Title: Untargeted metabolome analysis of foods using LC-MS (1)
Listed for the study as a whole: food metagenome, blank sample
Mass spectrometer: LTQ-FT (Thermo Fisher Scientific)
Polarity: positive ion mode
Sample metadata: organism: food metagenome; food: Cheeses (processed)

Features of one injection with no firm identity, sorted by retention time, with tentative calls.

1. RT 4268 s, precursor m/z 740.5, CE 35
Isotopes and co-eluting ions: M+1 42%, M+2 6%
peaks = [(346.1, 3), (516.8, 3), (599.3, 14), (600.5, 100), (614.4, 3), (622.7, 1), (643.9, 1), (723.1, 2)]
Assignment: Tentative composition C39H76NNaO8P+. Another ion of the same compound would help confirm this.

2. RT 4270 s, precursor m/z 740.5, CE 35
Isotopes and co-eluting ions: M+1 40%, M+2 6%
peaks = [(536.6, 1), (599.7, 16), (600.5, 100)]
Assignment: Tentatively the lipid PE 34:1 (C39H76NO8P, [M+Na]+). Another ion of the same compound would help confirm this. Confidence 0.67.

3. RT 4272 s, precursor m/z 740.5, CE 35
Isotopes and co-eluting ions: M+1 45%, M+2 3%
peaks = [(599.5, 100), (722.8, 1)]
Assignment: Tentatively the lipid PE 34:1 (C39H76NO8P, [M+Na]+). Another ion of the same compound would help confirm this. Confidence 0.66.

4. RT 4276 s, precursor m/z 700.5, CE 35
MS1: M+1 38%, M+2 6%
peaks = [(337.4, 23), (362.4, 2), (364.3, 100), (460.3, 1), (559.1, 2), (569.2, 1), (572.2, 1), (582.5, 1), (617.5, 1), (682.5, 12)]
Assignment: Tentative composition C39H75NO7P+. Another ion of the same compound would help confirm this. Confidence 0.62.

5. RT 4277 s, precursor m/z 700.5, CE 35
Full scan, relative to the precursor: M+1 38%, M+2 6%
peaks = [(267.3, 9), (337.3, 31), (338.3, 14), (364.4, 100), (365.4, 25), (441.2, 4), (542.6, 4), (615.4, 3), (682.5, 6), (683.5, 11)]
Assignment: Tentative composition C39H75NO7P+. Another ion of the same compound would help confirm this. Confidence 0.64.

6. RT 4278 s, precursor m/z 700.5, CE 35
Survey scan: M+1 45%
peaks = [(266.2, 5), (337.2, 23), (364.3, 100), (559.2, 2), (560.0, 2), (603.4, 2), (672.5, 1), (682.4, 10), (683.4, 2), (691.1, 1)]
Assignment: Tentative composition C39H75NO7P+.

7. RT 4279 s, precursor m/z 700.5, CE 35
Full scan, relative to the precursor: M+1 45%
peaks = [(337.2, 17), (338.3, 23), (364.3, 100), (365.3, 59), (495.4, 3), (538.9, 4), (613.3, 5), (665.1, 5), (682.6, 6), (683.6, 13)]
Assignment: Tentative composition C39H75NO7P+. Another ion of the same compound would help confirm this. Confidence 0.63.

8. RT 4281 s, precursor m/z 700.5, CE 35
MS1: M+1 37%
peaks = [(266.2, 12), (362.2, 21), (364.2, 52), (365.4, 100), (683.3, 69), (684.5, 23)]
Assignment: Tentative composition C39H75NO7P+. Another ion of the same compound would help confirm this.

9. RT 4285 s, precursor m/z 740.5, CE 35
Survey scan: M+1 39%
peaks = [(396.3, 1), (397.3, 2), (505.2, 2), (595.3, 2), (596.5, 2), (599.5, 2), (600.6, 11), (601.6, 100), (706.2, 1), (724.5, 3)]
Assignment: Tentatively the lipid PE 34:1 (C39H76NO8P, [M+Na]+). Another ion of the same compound would help confirm this. Confidence 0.56.

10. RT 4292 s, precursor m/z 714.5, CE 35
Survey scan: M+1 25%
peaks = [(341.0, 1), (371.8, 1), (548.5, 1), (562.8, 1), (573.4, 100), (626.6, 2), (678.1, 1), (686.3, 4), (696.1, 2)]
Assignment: Tentatively the lipid PE 32:0 (C37H74NO8P, [M+Na]+). Another ion of the same compound would help confirm this. Confidence 0.60.

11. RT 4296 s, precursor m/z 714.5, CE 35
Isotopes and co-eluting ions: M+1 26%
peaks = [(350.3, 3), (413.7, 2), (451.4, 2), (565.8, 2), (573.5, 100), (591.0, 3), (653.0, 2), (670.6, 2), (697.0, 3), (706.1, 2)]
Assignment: Tentatively the lipid PE 32:0 (C37H74NO8P, [M+Na]+). Another ion of the same compound would help confirm this. Confidence 0.69.

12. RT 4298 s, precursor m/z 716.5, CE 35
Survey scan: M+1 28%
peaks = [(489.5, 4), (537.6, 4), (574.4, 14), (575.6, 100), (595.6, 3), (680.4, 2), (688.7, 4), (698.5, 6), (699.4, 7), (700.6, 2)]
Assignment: Tentative composition C39H75NO8P+. A better scan would help confirm this. Confidence 0.77.

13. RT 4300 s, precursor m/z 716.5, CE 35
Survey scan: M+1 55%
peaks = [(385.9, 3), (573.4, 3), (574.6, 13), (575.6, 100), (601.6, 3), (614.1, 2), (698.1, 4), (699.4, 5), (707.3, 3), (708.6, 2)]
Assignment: Tentative composition C39H75NO8P+. A better scan would help confirm this.

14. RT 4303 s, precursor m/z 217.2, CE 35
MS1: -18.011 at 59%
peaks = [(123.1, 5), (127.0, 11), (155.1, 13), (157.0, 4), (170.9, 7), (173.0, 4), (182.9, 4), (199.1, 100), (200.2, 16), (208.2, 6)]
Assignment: Tentative composition C12H25O3+. Another ion of the same compound would help confirm this.

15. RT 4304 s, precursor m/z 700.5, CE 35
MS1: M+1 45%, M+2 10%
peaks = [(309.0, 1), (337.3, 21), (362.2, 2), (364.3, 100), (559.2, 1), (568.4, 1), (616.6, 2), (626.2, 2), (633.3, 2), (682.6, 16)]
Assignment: Tentative composition C39H75NO7P+. Confidence 0.57.
